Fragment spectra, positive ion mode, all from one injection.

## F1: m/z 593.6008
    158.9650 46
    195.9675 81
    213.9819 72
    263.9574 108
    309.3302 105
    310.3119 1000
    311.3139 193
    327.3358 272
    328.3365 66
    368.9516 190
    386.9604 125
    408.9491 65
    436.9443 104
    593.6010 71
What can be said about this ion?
The ion is C38H77N2O2+. RT 12.0 min.

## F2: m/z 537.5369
    281.2956 151 C18H37N2+
    282.2799 1000 C18H36NO+
    283.2817 206
    299.3055 206 C18H39N2O+
What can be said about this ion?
Tentatively N-[2-(hexadecanoylamino)ethyl]hexadecanamide, CCCCCCCCCCCCCCCC(=O)NCCNC(=O)CCCCCCCCCCCCCCC or a related isomer (C34H68N2O2, [M+H]+). Class: Fatty Acyls. Confidence 0.68. RT 12.0 min.
Structure candidates for C34H68N2O2 [M+H]+, most likely first: N-[2-(hexadecanoylamino)ethyl]hexadecanamide, CCCCCCCCCCCCCCCC(=O)NCCNC(=O)CCCCCCCCCCCCCCC 0.68; other 0.32

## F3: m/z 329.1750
    123.0446 132 C7H7O2+
    131.0852 50 C10H11+
    137.0601 251 C8H9O2+
    143.0855 77 C11H11+
    145.1032 52
    147.0445 91 C9H7O2+
    161.0601 92 C10H9O2+
    185.0979 55
    195.0801 65 C14H11O+
    213.0920 132 C14H13O2+
    223.1114 58 C16H15O+
    225.1292 49
    233.0950 75
    234.1029 69
    235.1118 93 C17H15O+ (C3H10O3 lost)
    237.1253 92
    249.1269 102 C18H17O+ (C2H8O3 lost)
    251.1068 90 C17H15O2+ (C3H10O2 lost)
    251.1416 50
    253.1222 51 C17H17O2+ (C3H8O2 lost)
    255.1388 71 C17H19O2+ (C3H6O2 lost)
    265.1220 79 C18H17O2+ (C2H8O2 lost)
    267.1390 101 C18H19O2+ (C2H6O2 lost)
    269.1520 74
    275.1414 85
    293.1521 165
    311.1679 62
    329.1745 1000 C20H25O4+ precursor
Identity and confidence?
Ion C20H25O4+, likely [M+H]+ of C20H24O4; structure open. Confidence 0.84. RT 4.8 min.

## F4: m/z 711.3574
    85.0656 166 C5H9O+
    127.0390 242 C6H7O3+
    145.0503 182 C6H9O4+
    211.0956 95 C11H15O4+
    229.1074 205 C11H17O5+
    247.1177 1000 C11H19O6+
    248.1208 134
    285.1838 93
    286.1894 47
Identity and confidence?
Best ion formula, uncertain: C36H55O14+. Confidence 0.56. RT 4.6 min.

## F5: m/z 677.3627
    250.1507 56 C8H20N5O4+
    494.2744 222 C25H37N5NaO4+
    677.3658 1000 C34H50N6NaO7+ precursor
Which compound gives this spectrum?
Ion C34H50N6NaO7+, likely [M+Na]+ of C34H50N6O7; structure open. This ion alone may not settle the call. Confidence 0.80. RT 5.5 min.

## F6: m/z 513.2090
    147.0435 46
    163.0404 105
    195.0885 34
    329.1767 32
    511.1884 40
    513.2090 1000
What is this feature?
Best ion formula, uncertain: C26H34NaO9+. This scan alone may not settle the call. RT 4.5 min.

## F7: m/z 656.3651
    70.0672 127
    229.1552 1000 C11H21N2O3+
    230.1598 191
    281.1494 507 C14H21N2O4+
    282.1479 60
Which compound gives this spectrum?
Best ion formula, uncertain: C34H50N5O8+. Confidence 0.61. RT 5.7 min.

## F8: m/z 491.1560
    110.0670 42
    133.0662 59
    137.0227 223 C7H5O3+
    137.0598 335 C8H9O2+
    138.0607 55
    161.0598 225 C10H9O2+
    163.0379 79
    189.0548 1000 C11H9O3+
    190.0578 185
    195.0847 42
    207.0646 60 C11H11O4+
    297.0751 99 C17H13O5+
    299.0903 178
    300.0951 65
    488.1693 71
    489.1975 50
What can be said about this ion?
Best ion formula, uncertain: C24H27O11+. Confidence 0.58. RT 4.0 min.

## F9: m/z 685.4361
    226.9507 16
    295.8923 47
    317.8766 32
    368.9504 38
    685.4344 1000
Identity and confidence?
The ion is C42H63NaO4P+. This ion alone may not settle the call. RT 11.7 min.

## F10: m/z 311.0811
    92.0499 98 C6H6N+ (piece *c1ccc(N)cc1)
    108.0447 405 C6H6NO+
    141.0529 48
    154.0609 115 C6H8N3O2+ (piece *Nc1cc(OC)nc(OC)n1)
    155.0680 75
    156.0113 338 C6H6NO2S+ (piece *S(=O)(=O)c1ccc(N)cc1)
    156.0768 1000 C6H10N3O2+ (piece *Nc1cc(OC)nc(OC)n1)
    157.0484 41
    157.0794 55
    173.0578 89
    218.0225 68 C6H8N3O4S+ (piece *S(=O)(=O)Nc1cc(OC)nc(OC)n1)
    230.0794 44
    245.1027 115 C12H13N4O2+ (H2O2S lost)
    311.0805 146 C12H15N4O4S+ precursor
Annotation?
[M+H]+ of C12H14N4O4S, probably Sulfadimethoxine, COc1cc(NS(=O)(=O)c2ccc(N)cc2)nc(OC)n1. Class: Benzene and substituted derivatives. Confidence 0.79. RT 4.3 min.
Structure candidates for C12H14N4O4S [M+H]+, most likely first: Sulfadimethoxine, COc1cc(NS(=O)(=O)c2ccc(N)cc2)nc(OC)n1 0.79; sulphamoprine, COc1cc(OC)nc(NS(=O)(=O)c2ccc(N)cc2)n1 0.09; Sulfadoxine, COc1ncnc(NS(=O)(=O)c2ccc(N)cc2)c1OC 0.05; other 0.07

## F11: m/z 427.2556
    70.0706 61
    84.0464 55
    86.0978 832
    113.0677 54
    135.0442 59 C8H7O2+
    161.0614 68
    163.0391 282
    183.1499 84 C10H19N2O+
    197.0904 61
    197.1285 1000 C10H17N2O2+
    198.1329 115
    201.0433 54
    203.1414 303 C12H17N3+•
    204.1414 70
    209.1678 61
    211.1447 59 C11H19N2O2+
    225.1250 91
    227.1746 53 C12H23N2O2+
    245.0783 59
    338.2100 64
Best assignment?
Ion C20H35N4O6+, likely [M+H]+ of C20H34N4O6; structure open. Confidence 0.81. RT 4.0 min.
Structure candidates for C20H34N4O6 [M+H]+, most likely first: CC(C)CC(NC(=O)C(CC(C)C)NC(=O)C1CCC(=O)N1)C(=O)NC(C)C(=O)O (in silico) 0.07; CCC(C)C(NC(=O)C1CCC(=O)N1)C(=O)NC(C(=O)NC(C)C(=O)O)C(C)CC (in silico) 0.05; CCC(C)C(NC(=O)C1CCC(=O)N1)C(=O)NC(CC(C)C)C(=O)NC(C)C(=O)O (in silico) 0.03; other 0.85

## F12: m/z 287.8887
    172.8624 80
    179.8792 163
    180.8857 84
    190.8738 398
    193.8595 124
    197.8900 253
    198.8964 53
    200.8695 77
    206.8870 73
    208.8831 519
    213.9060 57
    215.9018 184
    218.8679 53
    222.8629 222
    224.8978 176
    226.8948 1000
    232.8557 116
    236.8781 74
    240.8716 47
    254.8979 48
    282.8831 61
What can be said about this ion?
Reads as inorganic or metal-containing ion. Confidence 0.80. RT 13.3 min.

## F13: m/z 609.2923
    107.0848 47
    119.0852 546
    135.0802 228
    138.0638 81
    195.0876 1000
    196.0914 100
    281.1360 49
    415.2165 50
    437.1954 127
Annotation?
Fragments with one fitting formula: 135.0802 C9H11O+, 119.0852 C9H11+. RT 6.3 min.

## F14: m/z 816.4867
    86.0965 94 C5H12N+
    136.0759 1000 C8H10NO+
    137.0776 87
    157.1343 51 C8H17N2O+
    185.1258 76
    235.1091 118
    245.1859 82 C12H25N2O3+
    249.1581 49
    310.2127 70 C16H28N3O3+
    338.2072 431 C17H28N3O4+
    339.2098 116
    348.1923 73
    473.2788 238
    474.2806 104
    501.2709 667
    502.2748 233
    503.2768 46
    572.3083 625 C29H42N5O7+
    573.3120 238
    574.3137 42
    685.3937 119
    686.3940 48 C39H52N5O6+
What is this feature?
Ion C41H66N7O10+, likely [M+H]+ of C41H65N7O10; structure open. Confidence 0.75. RT 5.5 min.

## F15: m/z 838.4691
    427.7223 12
    501.2732 12 C29H38N2NaO4+
    612.2990 26
    725.3862 85
    726.3904 49 C35H55N6NaO9+•
    727.3738 13
    838.4669 1000 C41H65N7NaO10+ precursor
What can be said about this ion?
Ion C41H65N7NaO10+, likely [M+Na]+ of C41H65N7O10; structure open. This scan alone may not settle the call. Confidence 0.77. RT 5.5 min.

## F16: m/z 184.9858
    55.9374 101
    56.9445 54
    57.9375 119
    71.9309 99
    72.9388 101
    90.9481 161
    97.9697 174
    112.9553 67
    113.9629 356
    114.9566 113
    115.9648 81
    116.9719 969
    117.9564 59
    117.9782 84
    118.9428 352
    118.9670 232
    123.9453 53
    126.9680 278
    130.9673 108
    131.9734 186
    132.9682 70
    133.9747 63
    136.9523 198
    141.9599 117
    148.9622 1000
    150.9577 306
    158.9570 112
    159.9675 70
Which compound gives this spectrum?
Reads as inorganic or metal-containing ion. Confidence 0.80. RT 13.3 min.

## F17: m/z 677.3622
    191.0693 24 C9H9N3O2+•
    422.2041 37
    494.2739 201 C25H37N5NaO4+
    495.2774 43
    675.3455 23
    677.3619 1000 C34H50N6NaO7+ precursor
Identity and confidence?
Ion C34H50N6NaO7+, likely [M+Na]+ of C34H50N6O7; structure open. This ion alone may not settle the call. Confidence 0.75. RT 5.5 min.

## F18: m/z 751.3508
    85.0648 6 C5H9O+
    127.0390 17 C6H7O3+
    145.0507 13
    163.0398 8
    169.0873 6
    195.0886 6
    229.1047 6 C9H18NaO5+
    247.1178 24 C11H19O6+
    261.0713 5
    285.1817 8 C17H26NaO2+
    384.1585 9
    386.1501 5
    393.1653 7 C31H21+
    431.1713 6 C23H27O8+
    449.1669 11 C19H29O12+
    465.1301 11
    589.2892 6
    649.2939 5
    748.4294 6
    749.2997 9
    749.3477 7
    751.3516 1000
Best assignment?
Best ion formula, uncertain: C36H56NaO15+. This scan alone may not settle the call. Confidence 0.80. RT 4.6 min.
Structure candidates for C36H56O15 [M+Na]+, most likely first: C=C1C2CCC3C4(C)CC(OC5OC(CO)C(O)C(OC6OC(CO)C(O)C(O)C6O)C5OC(=O)CC(C)C)CC(C(=O)O)C4CCC3(C2)C1O 0.21; C=C1C2CCC3C4(C)CC(OC5OC(CO)C(OC6OC(CO)C(O)C(O)C6O)C(O)C5OC(=O)CC(C)C)CC(C(=O)O)C4CCC3(C2)C1O 0.07; other 0.72

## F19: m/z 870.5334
    86.0965 294 C5H12N+
    155.0805 208 C5H9N5O+•
    223.1087 67 C11H15N2O3+
    297.2174 109 C16H29N2O3+
    320.1599 952 C16H22N3O4+
    321.1650 149
    325.2126 1000
    326.2147 235
    410.3044 49
    433.2387 81
    438.2956 847 C23H40N3O5+
    439.3007 270
    551.3796 177
    552.3805 91 C33H50N3O4+
Annotation?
Best ion formula, uncertain: C45H72N7O10+. Confidence 0.64. RT 6.7 min.

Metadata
Organism or sample type: Coffea arabica
Mass spectrometer: maXis
Sample metadata: method: C18 reverse phase UHPLC, maXis Impact HD, ESI positive; coffee form: whole beans; material: brewed liquid coffee; extract: ethanol-water (9:1); latitude and longitude as deposited: 32.87 N, 117.23 W
Study: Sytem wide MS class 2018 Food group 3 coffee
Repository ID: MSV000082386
